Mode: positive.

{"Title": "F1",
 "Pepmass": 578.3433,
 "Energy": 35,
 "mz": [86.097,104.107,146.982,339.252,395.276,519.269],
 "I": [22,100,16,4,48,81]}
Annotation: Fragment formulas: 519.269 C23H45NaO9P+, 104.107 C5H14NO+, 86.097 C5H12N+. A weak lead: LPC 18:0;O2, C26H54NO9P, [M+Na]+. (p = 0.62).

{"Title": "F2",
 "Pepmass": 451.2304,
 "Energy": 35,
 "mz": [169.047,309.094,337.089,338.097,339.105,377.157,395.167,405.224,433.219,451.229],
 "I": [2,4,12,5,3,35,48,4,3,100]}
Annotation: Ion formula probably C22H36NaO8+. Another ion of the same compound would help confirm this. (p = 0.76).

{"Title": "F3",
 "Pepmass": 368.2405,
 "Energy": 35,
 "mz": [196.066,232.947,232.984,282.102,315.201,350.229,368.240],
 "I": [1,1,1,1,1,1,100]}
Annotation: The ion is C18H35NNaO5+. Another ion of the same compound would help confirm this.

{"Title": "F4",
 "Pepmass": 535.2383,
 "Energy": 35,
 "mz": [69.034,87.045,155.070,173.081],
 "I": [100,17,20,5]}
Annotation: Assigned ions: 155.070 C8H11O3+, 87.045 C4H7O2+, 69.034 C4H5O+. Likely CC(O)CC(=O)OC(C)CC(=O)OC(C)CC(=O)OC(C)CC(=O)OC(C)CC(=O)OC(C)CC(=O)O (C24H38O13, [M+H]+). (p = 0.74).
Ranked candidates for C24H38O13 [M+H]+: 0.74 CC(O)CC(=O)OC(C)CC(=O)OC(C)CC(=O)OC(C)CC(=O)OC(C)CC(=O)OC(C)CC(=O)O; 0.26 none of these

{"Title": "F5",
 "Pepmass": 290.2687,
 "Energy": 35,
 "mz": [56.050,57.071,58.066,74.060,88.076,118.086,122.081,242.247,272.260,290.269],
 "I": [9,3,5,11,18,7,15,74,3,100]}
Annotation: Ion C16H36NO3+, likely [M+H]+ of C16H35NO3; structure open. (p = 0.89).
Ranked candidates for C16H35NO3 [M+H]+: 0.49 N,N-bis(2-hydroxyethyl)dodecan-1-amine oxide, CCCCCCCCCCCC[N+]([O-])(CCO)CCO; 0.51 none of these

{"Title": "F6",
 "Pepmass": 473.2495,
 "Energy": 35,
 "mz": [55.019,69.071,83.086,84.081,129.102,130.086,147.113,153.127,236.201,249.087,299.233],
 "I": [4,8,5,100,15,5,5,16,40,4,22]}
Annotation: Low-mass fragments fit 153.127 C10H17O+, 129.102 C6H13N2O+, 84.081 C5H10N+, 83.086 C6H11+. Possible markers: 84.081 (lysine or pipecolate immonium). Formula candidates: C22H37N2O9+ (score 0.37, explains 86%).

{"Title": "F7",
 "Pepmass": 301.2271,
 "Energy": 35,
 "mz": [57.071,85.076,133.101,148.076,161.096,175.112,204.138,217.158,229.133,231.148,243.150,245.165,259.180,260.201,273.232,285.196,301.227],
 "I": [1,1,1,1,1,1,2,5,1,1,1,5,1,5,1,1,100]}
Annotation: Precursor loses CO to 273.232, C3H6 to 259.180, C4H8 to 245.165. Low-mass fragments fit 133.101 C10H13+, 85.076 C4H9N2+.

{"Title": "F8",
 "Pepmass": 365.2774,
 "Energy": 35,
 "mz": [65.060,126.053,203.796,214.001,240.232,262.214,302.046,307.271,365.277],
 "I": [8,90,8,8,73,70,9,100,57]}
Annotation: Fragments: 262.214 C15H29NNaO+, 240.232 C15H30NO+, 126.053 C4H9NNaO2+. The ion is C19H38N2NaO3+. (p = 0.98).

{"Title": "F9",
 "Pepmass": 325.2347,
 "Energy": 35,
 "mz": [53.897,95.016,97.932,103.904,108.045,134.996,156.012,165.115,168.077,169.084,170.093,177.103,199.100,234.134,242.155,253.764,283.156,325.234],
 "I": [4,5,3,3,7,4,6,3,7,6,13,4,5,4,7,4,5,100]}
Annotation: Low-mass fragments fit 170.093 C7H12N3O2+, 168.077 C7H10N3O2+, 108.045 C6H6NO+.

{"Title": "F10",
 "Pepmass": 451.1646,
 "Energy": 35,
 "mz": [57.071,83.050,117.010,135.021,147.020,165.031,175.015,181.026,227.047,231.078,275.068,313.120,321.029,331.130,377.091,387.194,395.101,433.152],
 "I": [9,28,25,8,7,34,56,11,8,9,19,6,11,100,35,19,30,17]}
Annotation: Peaks explained: 377.091 C15H23O7P2+, 175.015 C6H8O4P+. Ion formula probably C19H33O8P2+. (p = 0.61).

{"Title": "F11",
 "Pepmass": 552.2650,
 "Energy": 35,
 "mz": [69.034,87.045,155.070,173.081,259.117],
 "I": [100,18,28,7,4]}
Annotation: Peaks explained: 155.070 C8H11O3+, 87.045 C4H7O2+, 69.034 C4H5O+. Likely CC(O)CC(=O)OC(C)CC(=O)OC(C)CC(=O)OC(C)CC(=O)OC(C)CC(=O)OC(C)CC(=O)O (C24H38O13, [M+NH4]+). Likely class: Carboxylic acids and derivatives. (p = 0.79).
Ranked candidates for C24H38O13 [M+NH4]+: 0.79 CC(O)CC(=O)OC(C)CC(=O)OC(C)CC(=O)OC(C)CC(=O)OC(C)CC(=O)OC(C)CC(=O)O; 0.21 none of these

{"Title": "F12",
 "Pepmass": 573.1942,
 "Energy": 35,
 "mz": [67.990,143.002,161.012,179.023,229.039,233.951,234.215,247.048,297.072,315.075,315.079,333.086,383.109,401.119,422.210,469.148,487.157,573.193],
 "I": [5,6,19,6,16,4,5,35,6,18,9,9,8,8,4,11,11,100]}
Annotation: Ion formula probably C24H38KO13+. Another ion of the same compound would help confirm this.

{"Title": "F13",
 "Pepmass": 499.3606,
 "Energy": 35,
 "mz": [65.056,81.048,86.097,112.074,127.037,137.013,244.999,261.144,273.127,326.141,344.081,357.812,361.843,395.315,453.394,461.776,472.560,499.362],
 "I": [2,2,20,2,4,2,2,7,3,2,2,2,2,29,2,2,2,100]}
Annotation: Low-mass fragments fit 86.097 C5H12N+. Possible markers: 86.097 (leucine or isoleucine immonium).

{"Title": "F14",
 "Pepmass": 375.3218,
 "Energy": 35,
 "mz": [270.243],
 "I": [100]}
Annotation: Ion C20H43N2O4+, likely [M+H]+ of C20H42N2O4; structure open. (p = 0.75).

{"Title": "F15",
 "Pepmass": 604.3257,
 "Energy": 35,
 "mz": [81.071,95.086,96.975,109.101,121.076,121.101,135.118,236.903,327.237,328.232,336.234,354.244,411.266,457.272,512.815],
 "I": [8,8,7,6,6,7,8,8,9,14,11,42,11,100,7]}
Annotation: Low-mass fragments fit 121.101 C9H13+, 109.101 C8H13+.

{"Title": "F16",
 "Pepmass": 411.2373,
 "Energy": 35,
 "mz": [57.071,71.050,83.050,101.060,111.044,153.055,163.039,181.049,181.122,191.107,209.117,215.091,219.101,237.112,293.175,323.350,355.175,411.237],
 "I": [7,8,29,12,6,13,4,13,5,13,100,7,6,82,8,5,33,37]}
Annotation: Precursor loses C4H8 to 355.175. Fragments: 355.175 C18H27O7+, 237.112 C13H17O4+, 209.117 C12H17O3+. Ion formula probably C22H35O7+. (p = 0.82).

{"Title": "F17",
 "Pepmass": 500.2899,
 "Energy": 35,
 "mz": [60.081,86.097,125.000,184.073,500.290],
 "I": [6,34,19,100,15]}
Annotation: Low-mass fragments fit 86.097 C5H12N+. Formula candidates: C22H48NO7P2+ (score 0.23, explains 77%).

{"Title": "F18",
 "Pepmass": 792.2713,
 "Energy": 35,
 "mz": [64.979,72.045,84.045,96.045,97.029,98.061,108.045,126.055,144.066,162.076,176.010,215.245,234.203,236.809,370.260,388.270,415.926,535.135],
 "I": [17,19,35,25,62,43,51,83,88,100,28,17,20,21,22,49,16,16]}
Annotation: Fragments: 162.076 C6H12NO4+, 144.066 C6H10NO3+, 126.055 C6H8NO2+, 97.029 C5H5O2+. Ion formula probably C29H52N3O18P2+. (p = 0.58).
Ranked candidates for C29H51N3O18P2 [M+H]+: 0.38 UDP-3-O-[(3R)-3-hydroxytetradecanoyl]-glucosamine, CCCCCCCCCCCC(O)CC(=O)OC1C(N)C(OP(=O)(O)OP(=O)(O)OCC2OC(n3ccc(=O)[nH]c3=O)C(O)C2O)OC(CO)C1O; 0.62 none of these

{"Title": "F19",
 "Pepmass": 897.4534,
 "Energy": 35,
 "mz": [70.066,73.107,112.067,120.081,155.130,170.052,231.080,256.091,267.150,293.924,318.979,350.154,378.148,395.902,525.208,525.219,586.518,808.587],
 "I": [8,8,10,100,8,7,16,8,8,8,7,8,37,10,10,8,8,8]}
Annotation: Low-mass fragments fit 155.130 C7H15N4+, 120.081 C8H10N+, 70.066 C4H8N+. Possible markers: 120.081 (phenylalanine immonium).

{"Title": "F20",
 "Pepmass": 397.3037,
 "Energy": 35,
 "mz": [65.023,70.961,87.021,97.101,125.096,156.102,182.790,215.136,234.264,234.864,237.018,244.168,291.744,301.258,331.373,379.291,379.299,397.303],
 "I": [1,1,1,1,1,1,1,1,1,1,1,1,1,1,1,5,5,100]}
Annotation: Ion formula probably C20H42N2NaO4+. Another ion of the same compound would help confirm this.

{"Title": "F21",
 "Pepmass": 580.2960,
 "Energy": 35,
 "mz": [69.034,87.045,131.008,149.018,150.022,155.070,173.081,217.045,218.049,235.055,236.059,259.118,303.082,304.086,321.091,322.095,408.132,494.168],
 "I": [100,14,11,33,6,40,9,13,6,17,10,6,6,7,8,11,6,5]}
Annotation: Low-mass fragments fit 173.081 C8H13O4+, 155.070 C8H11O3+, 87.045 C4H7O2+.

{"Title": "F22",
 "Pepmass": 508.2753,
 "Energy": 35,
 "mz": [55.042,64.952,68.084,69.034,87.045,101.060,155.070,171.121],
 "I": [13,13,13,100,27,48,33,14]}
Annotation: Fragment formulas: 155.070 C8H11O3+, 101.060 C5H9O2+, 87.045 C4H7O2+, 69.034 C4H5O+. Ion C23H42NO11+, likely [M+NH4]+ of C23H38O11; structure open. (p = 0.73).
Ranked candidates for C23H38O11 [M+NH4]+: 0.12 CCOC(=O)CC(C)OC(=O)CC(C)OC(=O)CC(C)OC(=O)CC(C)OC(=O)CC(C)OC (in silico); 0.07 CC(O)CC(=O)OC(C)CC(=O)OC(C)CC(=O)OC(C)CC(=O)OC(C)CC(=O)OC(C)C (in silico); 0.81 none of these

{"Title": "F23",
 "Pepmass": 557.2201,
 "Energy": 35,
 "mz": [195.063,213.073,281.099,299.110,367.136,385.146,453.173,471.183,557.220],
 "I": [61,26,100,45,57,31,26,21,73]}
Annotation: Fragment formulas: 281.099 C12H18NaO6+, 195.063 C8H12NaO4+. Likely CC(O)CC(=O)OC(C)CC(=O)OC(C)CC(=O)OC(C)CC(=O)OC(C)CC(=O)OC(C)CC(=O)O (C24H38O13, [M+Na]+). Likely class: Carboxylic acids and derivatives. (p = 0.79).
Ranked candidates for C24H38O13 [M+Na]+: 0.79 CC(O)CC(=O)OC(C)CC(=O)OC(C)CC(=O)OC(C)CC(=O)OC(C)CC(=O)OC(C)CC(=O)O; 0.21 none of these

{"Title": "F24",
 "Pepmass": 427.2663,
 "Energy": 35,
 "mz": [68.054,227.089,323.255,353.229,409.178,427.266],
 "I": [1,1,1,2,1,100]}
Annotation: Fragment formulas: 323.255 C18H36NaO3+, 227.089 C9H16NaO5+. Ion formula probably C21H40NaO7+.

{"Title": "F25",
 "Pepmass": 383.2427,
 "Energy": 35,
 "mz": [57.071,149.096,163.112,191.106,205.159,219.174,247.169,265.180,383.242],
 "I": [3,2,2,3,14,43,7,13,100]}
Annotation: Peaks explained: 265.180 C16H25O3+, 219.174 C15H23O+, 205.159 C14H21O+. Ion formula probably C21H35O6+. (p = 0.79).
